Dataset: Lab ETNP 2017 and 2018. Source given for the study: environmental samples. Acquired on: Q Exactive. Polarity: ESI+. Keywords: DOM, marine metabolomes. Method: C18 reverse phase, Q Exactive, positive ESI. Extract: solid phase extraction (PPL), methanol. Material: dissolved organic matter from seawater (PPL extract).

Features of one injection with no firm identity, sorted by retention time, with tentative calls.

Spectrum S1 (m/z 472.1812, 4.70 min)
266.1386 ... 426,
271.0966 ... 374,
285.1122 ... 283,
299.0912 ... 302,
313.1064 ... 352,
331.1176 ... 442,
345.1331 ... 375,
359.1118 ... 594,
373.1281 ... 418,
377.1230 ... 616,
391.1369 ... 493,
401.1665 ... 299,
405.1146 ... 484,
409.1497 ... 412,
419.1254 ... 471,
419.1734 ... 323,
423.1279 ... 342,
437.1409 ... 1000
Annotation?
Ion formula C21H30NO11+; adduct and structure open.
Fragment ions: 266.1386 C14H20NO4+; 313.1064 C18H17O5+ (loss of C3H13NO6); 331.1176 C18H19O6+ (loss of C3H11NO5); 345.1331 C19H21O6+ (loss of C2H9NO5); 359.1118 C19H19O7+ (loss of C2H11NO4); 373.1281 C20H21O7+ (loss of CH9NO4); 377.1230 C19H21O8+ (loss of C2H9NO3); 391.1369 C20H23O8+ (loss of CH7NO3); 401.1665 C18H27NO9+•; 409.1497 C20H25O9+ (loss of CH5NO2); 423.1279 C20H23O10+ (loss of CH7NO)

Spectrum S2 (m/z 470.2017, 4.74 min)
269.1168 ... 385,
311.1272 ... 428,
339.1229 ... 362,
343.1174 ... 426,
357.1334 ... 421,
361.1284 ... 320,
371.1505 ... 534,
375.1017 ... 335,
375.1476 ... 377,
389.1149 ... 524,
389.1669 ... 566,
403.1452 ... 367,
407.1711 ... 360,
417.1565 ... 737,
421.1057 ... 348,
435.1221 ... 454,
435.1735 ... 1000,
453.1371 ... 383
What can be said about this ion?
Ion formula C22H32NO10+; adduct and structure open.

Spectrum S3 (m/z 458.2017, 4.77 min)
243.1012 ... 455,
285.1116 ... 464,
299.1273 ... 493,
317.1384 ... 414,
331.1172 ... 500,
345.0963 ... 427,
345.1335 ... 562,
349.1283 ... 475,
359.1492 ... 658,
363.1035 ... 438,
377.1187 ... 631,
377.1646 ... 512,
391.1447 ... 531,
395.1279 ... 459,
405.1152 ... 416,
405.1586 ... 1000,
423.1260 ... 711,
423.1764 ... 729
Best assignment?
Ion formula C21H32NO10+; adduct and structure open. Another ion of the same compound would help confirm this.

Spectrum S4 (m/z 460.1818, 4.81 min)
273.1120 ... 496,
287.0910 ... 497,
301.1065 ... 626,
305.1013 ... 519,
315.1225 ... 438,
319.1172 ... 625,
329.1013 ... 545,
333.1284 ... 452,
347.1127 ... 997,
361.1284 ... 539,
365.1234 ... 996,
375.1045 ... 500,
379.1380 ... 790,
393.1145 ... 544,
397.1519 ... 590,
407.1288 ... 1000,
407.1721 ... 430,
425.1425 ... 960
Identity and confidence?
Ion C20H30NO11+, likely [M+NH4]+ of C20H26O11; structure open.
Fragment ions: 301.1065 C17H17O5+ (loss of C3H13NO6); 315.1225 C18H19O5+ (loss of C2H11NO6); 319.1172 C17H19O6+ (loss of C3H11NO5); 329.1013 C18H17O6+ (loss of C2H13NO5); 347.1127 C18H19O7+ (loss of C2H11NO4); 361.1284 C19H21O7+ (loss of CH9NO4); 365.1234 C18H21O8+ (loss of C2H9NO3); 379.1380 C19H23O8+ (loss of CH7NO3); 425.1425 C20H25O10+ (loss of H2O + NH3)

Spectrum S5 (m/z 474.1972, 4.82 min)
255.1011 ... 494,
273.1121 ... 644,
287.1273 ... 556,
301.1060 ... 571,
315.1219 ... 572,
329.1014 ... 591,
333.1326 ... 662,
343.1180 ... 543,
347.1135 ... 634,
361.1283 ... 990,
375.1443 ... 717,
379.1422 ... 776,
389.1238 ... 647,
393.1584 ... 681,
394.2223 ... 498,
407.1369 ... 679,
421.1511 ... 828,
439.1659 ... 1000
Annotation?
Ion C21H32NO11+, likely [M+NH4]+ of C21H28O11; structure open.
Fragment ions: 255.1011 C16H15O3+; 315.1219 C18H19O5+ (loss of C3H13NO6); 329.1014 C18H17O6+ (loss of C3H15NO5); 333.1326 C18H21O6+ (loss of C3H11NO5); 343.1180 C19H19O6+ (loss of C2H13NO5); 347.1135 C18H19O7+ (loss of C3H13NO4); 361.1283 C19H21O7+ (loss of C2H11NO4); 375.1443 C20H23O7+ (loss of CH9NO4); 389.1238 C20H21O8+ (loss of CH11NO3); 421.1511 C21H25O9+ (loss of 2 H2O + NH3)

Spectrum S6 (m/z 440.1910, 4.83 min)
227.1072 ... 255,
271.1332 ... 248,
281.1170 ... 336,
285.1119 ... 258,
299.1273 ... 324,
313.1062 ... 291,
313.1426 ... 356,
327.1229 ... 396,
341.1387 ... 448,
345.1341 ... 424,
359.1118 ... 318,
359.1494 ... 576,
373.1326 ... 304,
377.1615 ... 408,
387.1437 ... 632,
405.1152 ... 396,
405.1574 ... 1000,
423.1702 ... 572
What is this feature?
Ion formula C21H30NO9+; adduct and structure open.
Fragment ions: 227.1072 C15H15O2+; 271.1332 C17H19O3+ (loss of C4H11NO6); 281.1170 C18H17O3+ (loss of C3H13NO6); 299.1273 C18H19O4+ (loss of C3H11NO5); 313.1062 C18H17O5+ (loss of C3H13NO4); 313.1426 C19H21O4+ (loss of C2H9NO5); 327.1229 C19H19O5+ (loss of C2H11NO4); 341.1387 C20H21O5+ (loss of CH9NO4); 345.1341 C19H21O6+ (loss of C2H9NO3); 359.1118 C19H19O7+ (loss of C2H11NO2); 359.1494 C20H23O6+ (loss of CH7NO3); 387.1437 C21H23O7+ (loss of 2 H2O + NH3)

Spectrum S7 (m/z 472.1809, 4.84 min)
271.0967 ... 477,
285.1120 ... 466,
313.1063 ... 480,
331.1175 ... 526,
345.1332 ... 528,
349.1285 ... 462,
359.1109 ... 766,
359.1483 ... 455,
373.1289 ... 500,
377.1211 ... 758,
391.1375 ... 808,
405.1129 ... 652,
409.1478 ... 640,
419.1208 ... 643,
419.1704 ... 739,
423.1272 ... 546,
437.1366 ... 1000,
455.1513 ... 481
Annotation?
Ion formula C21H30NO11+; adduct and structure open.
Fragment ions: 313.1063 C18H17O5+ (loss of C3H13NO6); 331.1175 C18H19O6+ (loss of C3H11NO5); 345.1332 C19H21O6+ (loss of C2H9NO5); 349.1285 C18H21O7+ (loss of C3H9NO4); 359.1109 C19H19O7+ (loss of C2H11NO4); 359.1483 C20H23O6+ (loss of CH7NO5); 373.1289 C20H21O7+ (loss of CH9NO4); 391.1375 C20H23O8+ (loss of CH7NO3); 409.1478 C20H25O9+ (loss of CH5NO2); 423.1272 C20H23O10+ (loss of CH7NO)

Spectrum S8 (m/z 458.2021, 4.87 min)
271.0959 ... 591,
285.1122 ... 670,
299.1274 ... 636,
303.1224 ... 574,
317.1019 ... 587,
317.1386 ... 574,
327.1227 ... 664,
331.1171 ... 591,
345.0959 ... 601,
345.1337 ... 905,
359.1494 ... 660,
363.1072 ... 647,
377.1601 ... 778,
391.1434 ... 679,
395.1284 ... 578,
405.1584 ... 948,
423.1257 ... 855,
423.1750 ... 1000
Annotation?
Ion C21H32NO10+, likely [M+NH4]+ of C21H28O10; structure open.
Fragment ions: 299.1274 C18H19O4+ (loss of C3H13NO6); 317.1386 C18H21O5+ (loss of C3H11NO5); 327.1227 C19H19O5+ (loss of C2H13NO5); 331.1171 C18H19O6+ (loss of C3H13NO4); 345.0959 C18H17O7+ (loss of C3H15NO3); 345.1337 C19H21O6+ (loss of C2H11NO4); 359.1494 C20H23O6+ (loss of CH9NO4); 363.1072 C18H19O8+ (loss of C3H13NO2); 377.1601 C20H25O7+ (loss of CH7NO3)

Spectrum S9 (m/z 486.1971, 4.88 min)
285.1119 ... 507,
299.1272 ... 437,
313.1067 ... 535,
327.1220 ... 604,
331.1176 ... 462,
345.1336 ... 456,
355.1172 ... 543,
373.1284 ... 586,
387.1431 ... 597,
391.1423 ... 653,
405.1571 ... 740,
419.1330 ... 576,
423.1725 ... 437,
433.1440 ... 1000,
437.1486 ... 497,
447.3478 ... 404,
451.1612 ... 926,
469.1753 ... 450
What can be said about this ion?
Ion formula C22H32NO11+; adduct and structure open.

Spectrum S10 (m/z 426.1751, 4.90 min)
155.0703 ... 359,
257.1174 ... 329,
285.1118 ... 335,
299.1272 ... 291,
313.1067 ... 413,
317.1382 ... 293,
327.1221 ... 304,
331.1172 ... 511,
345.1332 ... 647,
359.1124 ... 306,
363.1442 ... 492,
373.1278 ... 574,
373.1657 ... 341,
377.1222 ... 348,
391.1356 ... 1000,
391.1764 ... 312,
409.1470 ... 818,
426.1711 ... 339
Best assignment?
Ion formula C20H28NO9+; adduct and structure open.
Fragment ions: 155.0703 C8H11O3+; 257.1174 C16H17O3+ (loss of C4H11NO6); 285.1118 C17H17O4+ (loss of C3H11NO5); 299.1272 C18H19O4+ (loss of C2H9NO5); 313.1067 C18H17O5+ (loss of C2H11NO4); 317.1382 C18H21O5+ (loss of C2H7NO4); 327.1221 C19H19O5+ (loss of CH9NO4); 331.1172 C18H19O6+ (loss of C2H9NO3); 345.1332 C19H21O6+ (loss of CH7NO3); 359.1124 C19H19O7+ (loss of CH9NO2); 363.1442 C19H23O7+ (loss of CH5NO2); 373.1278 C20H21O7+ (loss of 2 H2O + NH3); 377.1222 C19H21O8+ (loss of CH7NO); 426.1711 C20H28NO9+ precursor

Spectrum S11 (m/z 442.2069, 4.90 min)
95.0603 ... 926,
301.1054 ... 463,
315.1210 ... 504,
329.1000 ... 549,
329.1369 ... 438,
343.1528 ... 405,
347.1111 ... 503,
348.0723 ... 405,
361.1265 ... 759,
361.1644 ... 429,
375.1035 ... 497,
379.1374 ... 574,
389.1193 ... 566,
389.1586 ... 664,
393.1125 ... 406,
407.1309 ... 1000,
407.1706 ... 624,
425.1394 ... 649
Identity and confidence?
Ion formula C21H32NO9+; adduct and structure open. A better scan would help confirm this.

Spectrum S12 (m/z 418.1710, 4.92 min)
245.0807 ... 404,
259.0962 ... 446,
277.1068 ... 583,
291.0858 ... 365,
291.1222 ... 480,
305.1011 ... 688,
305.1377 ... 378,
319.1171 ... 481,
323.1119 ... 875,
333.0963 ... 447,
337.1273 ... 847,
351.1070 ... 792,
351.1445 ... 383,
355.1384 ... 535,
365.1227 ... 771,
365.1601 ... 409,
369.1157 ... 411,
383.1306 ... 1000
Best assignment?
Ion C18H28NO10+, likely [M+NH4]+ of C18H24O10; structure open.
Fragment ions: 259.0962 C15H15O4+ (loss of C3H13NO6); 277.1068 C15H17O5+ (loss of C3H11NO5); 291.0858 C15H15O6+ (loss of C3H13NO4); 291.1222 C16H19O5+ (loss of C2H9NO5); 305.1011 C16H17O6+ (loss of C2H11NO4); 305.1377 C17H21O5+ (loss of CH7NO5); 319.1171 C17H19O6+ (loss of CH9NO4); 323.1119 C16H19O7+ (loss of C2H9NO3); 333.0963 C17H17O7+ (loss of CH11NO3); 337.1273 C17H21O7+ (loss of CH7NO3); 351.1070 C17H19O8+ (loss of CH9NO2); 355.1384 C17H23O8+ (loss of CH5NO2); 365.1227 C18H21O8+ (loss of 2 H2O + NH3)

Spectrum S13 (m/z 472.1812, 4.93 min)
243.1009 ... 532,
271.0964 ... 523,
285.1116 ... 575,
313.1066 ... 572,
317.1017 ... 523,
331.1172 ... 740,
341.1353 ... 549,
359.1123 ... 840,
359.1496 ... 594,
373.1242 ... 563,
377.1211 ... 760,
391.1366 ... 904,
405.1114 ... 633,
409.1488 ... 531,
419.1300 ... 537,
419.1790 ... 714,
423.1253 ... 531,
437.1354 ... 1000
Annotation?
Ion formula C21H30NO11+; adduct and structure open.
Fragment ions: 243.1009 C15H15O3+; 313.1066 C18H17O5+ (loss of C3H13NO6); 331.1172 C18H19O6+ (loss of C3H11NO5); 359.1123 C19H19O7+ (loss of C2H11NO4); 359.1496 C20H23O6+ (loss of CH7NO5); 409.1488 C20H25O9+ (loss of CH5NO2); 419.1790 C18H29NO10+•

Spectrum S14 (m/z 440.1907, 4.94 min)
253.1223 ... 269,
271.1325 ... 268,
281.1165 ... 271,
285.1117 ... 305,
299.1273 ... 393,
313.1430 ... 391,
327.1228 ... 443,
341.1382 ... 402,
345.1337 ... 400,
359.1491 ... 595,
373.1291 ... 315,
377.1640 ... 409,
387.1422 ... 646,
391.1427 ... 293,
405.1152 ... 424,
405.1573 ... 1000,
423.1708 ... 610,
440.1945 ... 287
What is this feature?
Ion C21H30NO9+, likely [M+NH4]+ of C21H26O9; structure open.
Fragment ions: 271.1325 C17H19O3+ (loss of C4H11NO6); 281.1165 C18H17O3+ (loss of C3H13NO6); 299.1273 C18H19O4+ (loss of C3H11NO5); 313.1430 C19H21O4+ (loss of C2H9NO5); 327.1228 C19H19O5+ (loss of C2H11NO4); 341.1382 C20H21O5+ (loss of CH9NO4); 345.1337 C19H21O6+ (loss of C2H9NO3); 359.1491 C20H23O6+ (loss of CH7NO3); 373.1291 C20H21O7+ (loss of CH9NO2); 387.1422 C21H23O7+ (loss of 2 H2O + NH3); 440.1945 C21H30NO9+ precursor

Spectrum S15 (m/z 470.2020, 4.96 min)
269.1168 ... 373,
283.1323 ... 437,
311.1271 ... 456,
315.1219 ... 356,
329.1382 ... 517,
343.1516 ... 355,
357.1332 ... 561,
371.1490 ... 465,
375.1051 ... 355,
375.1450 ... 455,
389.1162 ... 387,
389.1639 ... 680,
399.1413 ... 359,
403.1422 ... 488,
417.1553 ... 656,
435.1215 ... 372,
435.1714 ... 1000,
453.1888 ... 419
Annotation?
Ion formula C22H32NO10+; adduct and structure open.

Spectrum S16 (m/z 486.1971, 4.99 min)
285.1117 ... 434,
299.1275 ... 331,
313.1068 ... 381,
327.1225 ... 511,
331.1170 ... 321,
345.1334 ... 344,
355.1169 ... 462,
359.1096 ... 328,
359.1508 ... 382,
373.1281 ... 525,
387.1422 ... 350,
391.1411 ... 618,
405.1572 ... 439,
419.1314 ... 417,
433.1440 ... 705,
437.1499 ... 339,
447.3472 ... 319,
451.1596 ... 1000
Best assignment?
Ion C22H32NO11+, likely [M+NH4]+ of C22H28O11; structure open.

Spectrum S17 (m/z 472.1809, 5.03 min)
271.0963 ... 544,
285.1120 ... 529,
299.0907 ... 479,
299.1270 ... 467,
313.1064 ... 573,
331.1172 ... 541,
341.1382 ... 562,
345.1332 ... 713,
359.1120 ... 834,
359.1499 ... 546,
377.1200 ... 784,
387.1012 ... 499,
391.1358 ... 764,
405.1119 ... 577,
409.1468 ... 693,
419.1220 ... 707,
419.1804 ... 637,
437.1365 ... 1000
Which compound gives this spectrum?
Ion formula C21H30NO11+; adduct and structure open.
Fragment ions: 299.1270 C18H19O4+ (loss of C3H11NO7); 313.1064 C18H17O5+ (loss of C3H13NO6); 331.1172 C18H19O6+ (loss of C3H11NO5); 341.1382 C20H21O5+ (loss of CH9NO6); 345.1332 C19H21O6+ (loss of C2H9NO5); 359.1120 C19H19O7+ (loss of C2H11NO4); 359.1499 C20H23O6+ (loss of CH7NO5); 419.1804 C18H29NO10+•

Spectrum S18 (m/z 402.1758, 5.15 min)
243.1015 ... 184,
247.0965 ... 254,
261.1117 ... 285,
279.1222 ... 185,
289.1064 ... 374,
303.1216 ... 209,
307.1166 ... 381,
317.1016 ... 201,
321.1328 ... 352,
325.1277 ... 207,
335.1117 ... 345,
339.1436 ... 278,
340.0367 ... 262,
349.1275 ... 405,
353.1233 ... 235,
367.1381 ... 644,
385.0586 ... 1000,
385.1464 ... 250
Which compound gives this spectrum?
Ion C18H28NO9+, likely [M+NH4]+ of C18H24O9; structure open.
Fragment ions: 243.1015 C15H15O3+ (loss of C3H13NO6); 261.1117 C15H17O4+ (loss of C3H11NO5); 279.1222 C15H19O5+ (loss of C3H9NO4); 289.1064 C16H17O5+ (loss of C2H11NO4); 303.1216 C17H19O5+ (loss of CH9NO4); 307.1166 C16H19O6+ (loss of C2H9NO3); 317.1016 C17H17O6+ (loss of CH11NO3); 321.1328 C17H21O6+ (loss of CH7NO3); 325.1277 C16H21O7+ (loss of C2H7NO2); 335.1117 C17H19O7+ (loss of CH9NO2); 339.1436 C17H23O7+ (loss of CH5NO2); 349.1275 C18H21O7+ (loss of 2 H2O + NH3); 353.1233 C17H21O8+ (loss of CH7NO); 367.1381 C18H23O8+ (loss of H2O + NH3)

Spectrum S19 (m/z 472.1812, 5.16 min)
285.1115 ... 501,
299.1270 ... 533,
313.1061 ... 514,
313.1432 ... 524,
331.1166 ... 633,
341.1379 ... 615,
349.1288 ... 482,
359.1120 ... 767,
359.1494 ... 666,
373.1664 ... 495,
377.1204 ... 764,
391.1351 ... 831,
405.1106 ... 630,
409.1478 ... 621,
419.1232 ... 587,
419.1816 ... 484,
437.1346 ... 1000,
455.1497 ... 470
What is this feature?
Ion C21H30NO11+, likely [M+NH4]+ of C21H26O11; structure open.
Fragment ions: 299.1270 C18H19O4+ (loss of C3H11NO7); 313.1061 C18H17O5+ (loss of C3H13NO6); 313.1432 C19H21O4+ (loss of C2H9NO7); 331.1166 C18H19O6+ (loss of C3H11NO5); 341.1379 C20H21O5+ (loss of CH9NO6); 349.1288 C18H21O7+ (loss of C3H9NO4); 359.1120 C19H19O7+ (loss of C2H11NO4); 359.1494 C20H23O6+ (loss of CH7NO5); 409.1478 C20H25O9+ (loss of CH5NO2)

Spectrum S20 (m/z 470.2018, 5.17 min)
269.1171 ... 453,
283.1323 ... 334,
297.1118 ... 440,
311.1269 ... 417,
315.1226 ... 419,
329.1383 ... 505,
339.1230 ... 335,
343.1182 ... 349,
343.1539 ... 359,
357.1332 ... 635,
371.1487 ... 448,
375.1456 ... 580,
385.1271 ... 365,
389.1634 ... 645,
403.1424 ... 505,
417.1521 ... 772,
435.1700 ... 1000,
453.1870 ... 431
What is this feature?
Ion formula C22H32NO10+; adduct and structure open.

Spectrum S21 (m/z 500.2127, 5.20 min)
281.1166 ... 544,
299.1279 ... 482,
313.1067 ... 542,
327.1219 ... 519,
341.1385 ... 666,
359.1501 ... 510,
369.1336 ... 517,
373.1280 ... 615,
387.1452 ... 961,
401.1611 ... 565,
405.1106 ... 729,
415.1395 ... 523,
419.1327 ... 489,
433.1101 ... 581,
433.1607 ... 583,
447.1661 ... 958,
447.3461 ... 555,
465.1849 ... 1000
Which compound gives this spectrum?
Ion formula C23H34NO11+; adduct and structure open.
Fragment ions: 341.1385 C20H21O5+ (loss of C3H13NO6); 359.1501 C20H23O6+ (loss of C3H11NO5); 369.1336 C21H21O6+ (loss of C2H13NO5); 373.1280 C20H21O7+ (loss of C3H13NO4); 387.1452 C21H23O7+ (loss of C2H11NO4); 401.1611 C22H25O7+ (loss of CH9NO4); 415.1395 C22H23O8+ (loss of CH11NO3); 419.1327 C21H23O9+ (loss of C2H11NO2); 447.1661 C23H27O9+ (loss of 2 H2O + NH3)

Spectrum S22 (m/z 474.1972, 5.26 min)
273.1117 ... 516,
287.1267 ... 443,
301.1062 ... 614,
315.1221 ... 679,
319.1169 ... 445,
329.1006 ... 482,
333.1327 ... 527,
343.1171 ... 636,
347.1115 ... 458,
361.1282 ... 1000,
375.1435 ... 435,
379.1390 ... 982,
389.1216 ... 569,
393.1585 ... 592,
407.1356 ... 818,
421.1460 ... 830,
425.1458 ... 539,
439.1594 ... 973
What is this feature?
Ion C21H32NO11+, likely [M+NH4]+ of C21H28O11; structure open.
Fragment ions: 315.1221 C18H19O5+ (loss of C3H13NO6); 329.1006 C18H17O6+ (loss of C3H15NO5); 333.1327 C18H21O6+ (loss of C3H11NO5); 343.1171 C19H19O6+ (loss of C2H13NO5); 347.1115 C18H19O7+ (loss of C3H13NO4); 361.1282 C19H21O7+ (loss of C2H11NO4); 375.1435 C20H23O7+ (loss of CH9NO4); 379.1390 C19H23O8+ (loss of C2H9NO3); 389.1216 C20H21O8+ (loss of CH11NO3); 407.1356 C20H23O9+ (loss of CH9NO2); 425.1458 C20H25O10+ (loss of CH7NO); 439.1594 C21H27O10+ (loss of H2O + NH3)

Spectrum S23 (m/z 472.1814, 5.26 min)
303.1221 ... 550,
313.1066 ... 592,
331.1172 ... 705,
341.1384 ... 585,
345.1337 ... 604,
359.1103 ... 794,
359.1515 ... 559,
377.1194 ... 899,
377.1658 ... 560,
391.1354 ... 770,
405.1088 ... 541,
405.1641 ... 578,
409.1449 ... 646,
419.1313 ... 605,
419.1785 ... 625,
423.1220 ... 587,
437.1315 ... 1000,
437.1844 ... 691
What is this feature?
Ion formula C21H30NO11+; adduct and structure open.

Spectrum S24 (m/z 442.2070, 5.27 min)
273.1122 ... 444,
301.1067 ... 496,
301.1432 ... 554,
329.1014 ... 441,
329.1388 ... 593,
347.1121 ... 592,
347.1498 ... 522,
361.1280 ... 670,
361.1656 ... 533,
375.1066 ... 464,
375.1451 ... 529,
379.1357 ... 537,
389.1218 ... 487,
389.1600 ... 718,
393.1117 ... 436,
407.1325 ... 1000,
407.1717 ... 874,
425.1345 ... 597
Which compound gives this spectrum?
Ion formula C21H32NO9+; adduct and structure open.
Fragment ions: 301.1432 C18H21O4+ (loss of C3H11NO5); 329.1014 C18H17O6+ (loss of C3H15NO3); 329.1388 C19H21O5+ (loss of C2H11NO4); 347.1121 C18H19O7+ (loss of C3H13NO2); 347.1498 C19H23O6+ (loss of C2H9NO3); 361.1280 C19H21O7+ (loss of C2H11NO2); 361.1656 C20H25O6+ (loss of CH7NO3); 375.1451 C20H23O7+ (loss of CH9NO2); 389.1600 C21H25O7+ (loss of 2 H2O + NH3); 407.1717 C21H27O8+ (loss of H2O + NH3)

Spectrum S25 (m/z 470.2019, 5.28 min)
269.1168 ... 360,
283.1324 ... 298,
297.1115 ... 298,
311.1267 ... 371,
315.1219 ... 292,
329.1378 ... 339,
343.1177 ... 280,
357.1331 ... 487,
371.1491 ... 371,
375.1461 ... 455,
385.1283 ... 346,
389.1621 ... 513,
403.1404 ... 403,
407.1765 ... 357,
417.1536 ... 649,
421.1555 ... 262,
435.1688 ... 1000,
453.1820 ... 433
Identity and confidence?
Ion C22H32NO10+, likely [M+NH4]+ of C22H28O10; structure open.
